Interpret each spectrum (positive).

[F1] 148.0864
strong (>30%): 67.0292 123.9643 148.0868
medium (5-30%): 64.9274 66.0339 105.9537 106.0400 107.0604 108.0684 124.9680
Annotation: Ion formula probably C8H10N3+. Much of the strong signal is not assigned to this ion. Observed at 702 s.

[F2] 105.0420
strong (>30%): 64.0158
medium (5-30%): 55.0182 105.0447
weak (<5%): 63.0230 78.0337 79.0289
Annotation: Ion formula probably C4H6N2Na+. Observed at 702 s.
Peaks: m/z 64.0158 C2H3NNa+ (C2H3N lost)

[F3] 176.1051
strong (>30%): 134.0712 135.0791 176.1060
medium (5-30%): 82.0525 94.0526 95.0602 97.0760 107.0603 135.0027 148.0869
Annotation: Low-mass fragments fit 148.0869 C8H10N3+, 134.0712 C7H8N3+, 107.0603 C6H7N2+, 97.0760 C5H9N2+. Formula: undetermined. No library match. Observed at 703 s.

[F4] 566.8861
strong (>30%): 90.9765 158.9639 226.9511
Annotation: Reads as inorganic or metal-containing ion. Observed at 706 s.

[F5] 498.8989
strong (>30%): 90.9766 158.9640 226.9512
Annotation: Likely salt cluster ion: C7H3O10F6Na6+. Observed at 706 s.

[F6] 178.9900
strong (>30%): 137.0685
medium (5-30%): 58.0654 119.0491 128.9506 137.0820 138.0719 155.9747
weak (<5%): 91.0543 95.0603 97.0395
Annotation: Formula: undetermined. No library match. Observed at 707 s.

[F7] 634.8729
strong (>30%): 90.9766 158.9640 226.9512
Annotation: Reads as inorganic or metal-containing ion. Observed at 707 s.

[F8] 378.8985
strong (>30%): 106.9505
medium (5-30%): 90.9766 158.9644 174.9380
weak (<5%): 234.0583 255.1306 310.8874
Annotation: Reads as inorganic or metal-containing ion. Observed at 710 s.

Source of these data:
Organism: Equus quagga boehmi
Mass spectrometer: Q Exactive
Sample: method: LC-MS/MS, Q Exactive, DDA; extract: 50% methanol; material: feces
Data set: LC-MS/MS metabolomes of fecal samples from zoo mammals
Keywords: Feces
Repository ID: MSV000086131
